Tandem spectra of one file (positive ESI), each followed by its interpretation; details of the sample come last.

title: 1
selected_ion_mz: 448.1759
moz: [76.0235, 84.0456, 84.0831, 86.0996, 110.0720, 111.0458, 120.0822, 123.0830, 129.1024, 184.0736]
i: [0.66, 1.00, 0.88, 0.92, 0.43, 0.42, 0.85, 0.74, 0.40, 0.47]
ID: Low-mass fragments fit 111.0458 C6H7O2+, 84.0456 C4H6NO+. Elutes at 136 s.

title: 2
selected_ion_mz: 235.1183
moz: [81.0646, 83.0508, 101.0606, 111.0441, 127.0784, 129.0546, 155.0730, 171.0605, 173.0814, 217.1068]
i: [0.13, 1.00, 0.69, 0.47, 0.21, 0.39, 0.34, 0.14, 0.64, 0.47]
assignment: [null, "C5H7O+", "C5H9O2+", "C6H7O2+", null, "C6H9O3+", null, null, "C8H13O4+ loss of C2H6O2", "C10H17O5+ loss of H2O"]
ID: Tentatively bis(2-hydroxyethyl) hexanedioate, O=C(CCCCC(=O)OCCO)OCCO (C10H18O6, [M+H]+). Confidence 0.66. Elutes at 137 s.
Candidates for C10H18O6 [M+H]+, with the chance of each: bis(2-hydroxyethyl) hexanedioate, O=C(CCCCC(=O)OCCO)OCCO, p=0.66 | something else, p=0.34

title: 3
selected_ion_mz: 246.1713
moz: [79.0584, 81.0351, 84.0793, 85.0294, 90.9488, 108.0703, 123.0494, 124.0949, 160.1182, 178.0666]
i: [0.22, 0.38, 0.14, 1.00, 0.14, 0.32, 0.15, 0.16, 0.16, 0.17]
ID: Tentative composition C12H24NO4+. Some main peaks are unassigned, so the spectrum may be mixed. Elutes at 138 s.

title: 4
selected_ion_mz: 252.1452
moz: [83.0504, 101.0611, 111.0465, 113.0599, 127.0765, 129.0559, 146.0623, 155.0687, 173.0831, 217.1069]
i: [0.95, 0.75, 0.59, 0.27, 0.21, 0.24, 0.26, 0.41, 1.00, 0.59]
assignment: ["C5H7O+", "C5H9O2+", null, "C6H9O2+", "C7H11O2+", "C6H9O3+", null, null, null, "C10H17O5+ loss of H2O + NH3"]
ID: Tentative composition C10H22NO6+. Another ion of the same compound would help confirm this. Confidence 0.85. Elutes at 139 s.

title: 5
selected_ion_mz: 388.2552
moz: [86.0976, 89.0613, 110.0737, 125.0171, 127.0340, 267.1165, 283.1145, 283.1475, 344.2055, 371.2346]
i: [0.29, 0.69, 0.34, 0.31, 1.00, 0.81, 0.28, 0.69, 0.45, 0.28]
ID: Composition C16H38NO9+; not identified further. This scan alone may not settle the call. Some main peaks are unassigned, so the spectrum may be mixed. Elutes at 139 s.

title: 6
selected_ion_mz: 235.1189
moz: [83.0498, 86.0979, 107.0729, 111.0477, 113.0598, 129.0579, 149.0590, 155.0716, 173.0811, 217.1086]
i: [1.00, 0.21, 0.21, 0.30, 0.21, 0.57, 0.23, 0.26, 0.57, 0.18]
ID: Mass differences fit H2O to 217.1086. Low-mass fragments fit 86.0979 C5H12N+. Formula candidates: C11H15N4O2+ (68% of fragment height). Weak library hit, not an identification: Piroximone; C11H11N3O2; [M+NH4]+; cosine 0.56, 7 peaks. Elutes at 140 s.

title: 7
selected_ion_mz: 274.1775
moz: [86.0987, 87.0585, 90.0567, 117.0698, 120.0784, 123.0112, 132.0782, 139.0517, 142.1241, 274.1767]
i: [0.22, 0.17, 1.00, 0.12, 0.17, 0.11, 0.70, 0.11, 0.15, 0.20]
assignment: [null, null, "C3H8NO2+", "C9H9+", null, null, null, "C6H7N2O2+", "C8H16NO+", "C12H24N3O4+ precursor"]
ID: Tentative composition C12H24N3O4+. This scan alone may not settle the call. Confidence 0.79. Elutes at 140 s.

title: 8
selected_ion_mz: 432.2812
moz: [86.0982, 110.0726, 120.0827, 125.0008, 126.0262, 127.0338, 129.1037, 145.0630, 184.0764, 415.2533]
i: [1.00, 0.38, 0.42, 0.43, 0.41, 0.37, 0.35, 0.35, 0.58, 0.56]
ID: Mass differences fit NH3 to 415.2533. Low-mass fragments fit 129.1037 C6H13N2O+. Elutes at 140 s.

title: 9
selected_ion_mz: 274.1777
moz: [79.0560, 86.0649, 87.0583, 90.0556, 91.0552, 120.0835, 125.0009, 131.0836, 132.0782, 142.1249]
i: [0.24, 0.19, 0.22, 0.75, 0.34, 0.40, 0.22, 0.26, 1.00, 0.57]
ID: Tentative composition C12H24N3O4+. This scan alone may not settle the call. Some main peaks are unassigned, so the spectrum may be mixed. Elutes at 141 s.

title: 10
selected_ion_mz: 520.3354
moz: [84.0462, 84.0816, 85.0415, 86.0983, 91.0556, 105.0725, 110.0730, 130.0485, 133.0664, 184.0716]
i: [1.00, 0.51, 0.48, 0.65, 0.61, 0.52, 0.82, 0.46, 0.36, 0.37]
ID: Low-mass fragments fit 84.0816 C5H10N+. Elutes at 142 s.

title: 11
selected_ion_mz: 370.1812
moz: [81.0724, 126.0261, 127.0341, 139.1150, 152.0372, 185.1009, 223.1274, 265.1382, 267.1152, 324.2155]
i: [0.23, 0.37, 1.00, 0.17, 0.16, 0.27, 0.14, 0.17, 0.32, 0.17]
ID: No confident match or formula. Elutes at 143 s.

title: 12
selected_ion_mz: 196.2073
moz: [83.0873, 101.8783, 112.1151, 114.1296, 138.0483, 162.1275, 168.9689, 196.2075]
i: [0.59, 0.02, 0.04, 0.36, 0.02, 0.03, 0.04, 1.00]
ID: Composition C13H26N+; not identified further. This scan alone may not settle the call. Elutes at 146 s.

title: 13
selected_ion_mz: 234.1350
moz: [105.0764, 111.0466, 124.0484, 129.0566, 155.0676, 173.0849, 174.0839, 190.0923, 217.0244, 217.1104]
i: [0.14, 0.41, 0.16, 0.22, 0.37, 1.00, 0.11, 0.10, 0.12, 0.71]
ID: Composition C10H20NO5+; not identified further. This scan alone may not settle the call. Some main peaks are unassigned, so the spectrum may be mixed. Elutes at 148 s.

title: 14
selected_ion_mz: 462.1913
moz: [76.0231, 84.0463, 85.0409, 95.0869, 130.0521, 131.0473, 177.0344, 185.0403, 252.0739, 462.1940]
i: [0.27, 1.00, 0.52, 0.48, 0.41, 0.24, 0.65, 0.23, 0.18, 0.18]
assignment: ["C2H6NS+", null, "C3H5N2O+", "C7H11+", null, null, null, null, null, "C19H32N3O8S+ precursor"]
ID: Likely formula C19H31N3O8S ([M+H]+, ion C19H32N3O8S+). Confidence 0.77. Elutes at 148 s.

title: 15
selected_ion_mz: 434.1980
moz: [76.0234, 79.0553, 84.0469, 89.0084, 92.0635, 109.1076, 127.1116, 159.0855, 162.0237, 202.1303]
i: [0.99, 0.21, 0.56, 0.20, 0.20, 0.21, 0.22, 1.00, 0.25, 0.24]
assignment: [null, "C6H7+", null, null, null, null, "C8H15O+", "C8H15OS+", "C5H8NO3S+", null]
ID: Likely formula C18H31N3O7S ([M+H]+, ion C18H32N3O7S+). Likely class: Carboxylic acids and derivatives. This scan alone may not settle the call. Confidence 0.92. Elutes at 148 s.
Candidates for C18H31N3O7S [M+H]+, with the chance of each: CCCCCC(=O)CCSCC(NC(=O)CCC(N)C(=O)O)C(=O)NCC(=O)O (in silico), p=0.19 | something else, p=0.81

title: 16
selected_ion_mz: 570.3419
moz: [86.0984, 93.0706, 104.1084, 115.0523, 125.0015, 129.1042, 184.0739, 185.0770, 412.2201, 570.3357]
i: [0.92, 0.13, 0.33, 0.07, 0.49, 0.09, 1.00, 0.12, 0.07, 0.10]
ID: Low-mass fragments fit 104.1084 C5H14NO+, 93.0706 C7H9+. Elutes at 150 s.

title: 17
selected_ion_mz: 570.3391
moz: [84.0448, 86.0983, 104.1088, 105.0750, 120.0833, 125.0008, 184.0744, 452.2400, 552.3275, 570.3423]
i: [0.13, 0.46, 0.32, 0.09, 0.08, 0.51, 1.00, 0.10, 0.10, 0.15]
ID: Low-mass fragments fit 84.0448 C4H6NO+. Elutes at 151 s.

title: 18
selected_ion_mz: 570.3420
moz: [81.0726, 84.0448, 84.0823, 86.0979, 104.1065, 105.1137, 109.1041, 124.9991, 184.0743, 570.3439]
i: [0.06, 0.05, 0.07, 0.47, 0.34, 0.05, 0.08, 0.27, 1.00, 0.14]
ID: Low-mass fragments fit 105.1137 C3H13N4+, 104.1065 C5H14NO+, 86.0979 C5H12N+, 84.0823 C5H10N+. Elutes at 151 s.

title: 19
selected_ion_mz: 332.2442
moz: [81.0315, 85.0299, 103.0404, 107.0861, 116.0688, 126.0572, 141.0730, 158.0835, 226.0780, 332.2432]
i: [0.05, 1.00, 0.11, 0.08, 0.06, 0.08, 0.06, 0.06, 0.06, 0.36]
assignment: [null, "C4H5O2+", "C4H7O3+", "C8H11+", null, null, null, null, null, "C17H34NO5+ precursor"]
ID: Tentative composition C17H34NO5+. This scan alone may not settle the call. Confidence 0.69. Elutes at 153 s.

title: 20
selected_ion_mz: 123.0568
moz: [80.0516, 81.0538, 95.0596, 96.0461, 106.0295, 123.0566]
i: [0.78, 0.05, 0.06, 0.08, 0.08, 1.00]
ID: Mass differences fit HCN to 96.0461, HNCO to 80.0516. Low-mass fragments fit 96.0461 C5H6NO+. Elutes at 155 s.

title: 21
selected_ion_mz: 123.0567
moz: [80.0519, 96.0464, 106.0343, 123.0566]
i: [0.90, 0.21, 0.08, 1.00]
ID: Composition C6H7N2O+; not identified further. This scan alone may not settle the call. Some main peaks are unassigned, so the spectrum may be mixed. Elutes at 156 s.

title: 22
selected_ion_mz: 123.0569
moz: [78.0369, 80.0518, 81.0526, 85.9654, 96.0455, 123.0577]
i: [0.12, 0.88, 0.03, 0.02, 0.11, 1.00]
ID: Mass differences fit HCN to 96.0455, HNCO to 80.0518. Elutes at 161 s.

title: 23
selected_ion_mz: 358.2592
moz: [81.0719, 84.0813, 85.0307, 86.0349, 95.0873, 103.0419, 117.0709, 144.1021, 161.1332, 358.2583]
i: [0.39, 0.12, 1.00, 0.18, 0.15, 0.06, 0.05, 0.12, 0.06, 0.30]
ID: Tentative composition C19H36NO5+. This scan alone may not settle the call. Some main peaks are unassigned, so the spectrum may be mixed. Elutes at 161 s.

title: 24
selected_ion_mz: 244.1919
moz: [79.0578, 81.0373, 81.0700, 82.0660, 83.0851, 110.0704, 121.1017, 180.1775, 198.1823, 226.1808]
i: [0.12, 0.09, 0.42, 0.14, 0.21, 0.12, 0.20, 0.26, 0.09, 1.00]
assignment: [null, null, "C6H9+", "C5H8N+", "C6H11+", null, "C9H13+", null, null, "C13H24NO2+ loss of H2O"]
ID: [M+H]+ of C13H25NO3; a weak lead is N-Undecanoylglycine, CCCCCCCCCCC(=O)NCC(=O)O or something close to it. Confidence 0.56. Elutes at 162 s.
Candidates for C13H25NO3 [M+H]+, with the chance of each: N-Undecanoylglycine, CCCCCCCCCCC(=O)NCC(=O)O, p=0.47 | something else, p=0.53

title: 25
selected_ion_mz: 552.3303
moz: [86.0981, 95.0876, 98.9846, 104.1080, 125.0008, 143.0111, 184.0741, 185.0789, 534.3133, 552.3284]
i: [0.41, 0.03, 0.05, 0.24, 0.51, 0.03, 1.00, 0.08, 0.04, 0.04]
assignment: ["C5H12N+", null, "H4O4P+", "C5H14NO+", "C2H6O4P+", null, null, null, null, "C26H51NO9P+ precursor"]
ID: Tentatively the lipid PC 18:1;O (C26H50NO9P, [M+H]+). Confidence 0.75. Elutes at 162 s.

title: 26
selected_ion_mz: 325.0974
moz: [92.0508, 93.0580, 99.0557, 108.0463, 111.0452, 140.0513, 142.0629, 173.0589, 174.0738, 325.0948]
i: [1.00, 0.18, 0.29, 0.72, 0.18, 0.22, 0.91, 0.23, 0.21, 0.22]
assignment: ["C6H6N+", null, "C4H7N2O+", null, "C6H7O2+", null, null, "C11H9O2+", null, "C13H17N4O4S+ precursor"]
ID: Likely formula C13H16N4O4S ([M+H]+, ion C13H17N4O4S+). Confidence 0.80. Elutes at 162 s.
Candidates for C13H16N4O4S [M+H]+, with the chance of each: CCOc1ncnc(NS(=O)(=O)c2ccc(N)cc2)c1OC, p=0.05 | CCOCn1ccc(NS(=O)(=O)c2ccc(N)cc2)nc1=O, p=0.05 | something else, p=0.90

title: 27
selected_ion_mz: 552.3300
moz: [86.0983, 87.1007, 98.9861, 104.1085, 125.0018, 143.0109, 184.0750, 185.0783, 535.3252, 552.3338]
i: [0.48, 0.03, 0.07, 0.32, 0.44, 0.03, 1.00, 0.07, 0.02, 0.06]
assignment: [null, null, null, "C5H14NO+", null, null, null, null, null, "C26H51NO9P+ precursor"]
ID: Tentatively the lipid PC 18:1;O (C26H50NO9P, [M+H]+). Confidence 0.75. Elutes at 163 s.

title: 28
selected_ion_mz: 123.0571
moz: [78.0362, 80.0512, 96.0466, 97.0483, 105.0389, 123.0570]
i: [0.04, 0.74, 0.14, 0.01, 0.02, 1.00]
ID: Mass differences fit HCN to 96.0466, HNCO to 80.0512. Low-mass fragments fit 80.0512 C5H6N+. Elutes at 166 s.

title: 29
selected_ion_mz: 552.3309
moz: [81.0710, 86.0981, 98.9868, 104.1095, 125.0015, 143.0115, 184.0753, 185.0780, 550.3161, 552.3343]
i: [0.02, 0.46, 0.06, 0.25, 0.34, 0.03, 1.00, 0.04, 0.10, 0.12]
assignment: [null, "C5H12N+", null, null, "C2H6O4P+", null, null, null, null, "C26H51NO9P+ precursor"]
ID: Tentatively the lipid PC 18:1;O (C26H50NO9P, [M+H]+). Confidence 0.75. Elutes at 167 s.

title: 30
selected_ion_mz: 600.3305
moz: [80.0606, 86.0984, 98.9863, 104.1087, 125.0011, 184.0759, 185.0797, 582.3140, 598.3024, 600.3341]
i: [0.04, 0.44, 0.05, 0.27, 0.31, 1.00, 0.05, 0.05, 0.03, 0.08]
assignment: [null, null, null, "C5H14NO+", "C2H6O4P+", "C12H10NO+", null, "C30H49NO8P+ loss of H2O", null, "C30H51NO9P+ precursor"]
ID: Likely formula C30H50NO9P ([M+H]+, ion C30H51NO9P+). Confidence 0.71. Elutes at 167 s.

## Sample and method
Sample origin: Mus musculus
MS platform: maXis
Study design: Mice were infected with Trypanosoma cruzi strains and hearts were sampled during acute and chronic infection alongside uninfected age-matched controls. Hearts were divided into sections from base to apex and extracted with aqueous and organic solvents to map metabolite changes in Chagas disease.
Material: heart tissue
Health: uninfected control
Project: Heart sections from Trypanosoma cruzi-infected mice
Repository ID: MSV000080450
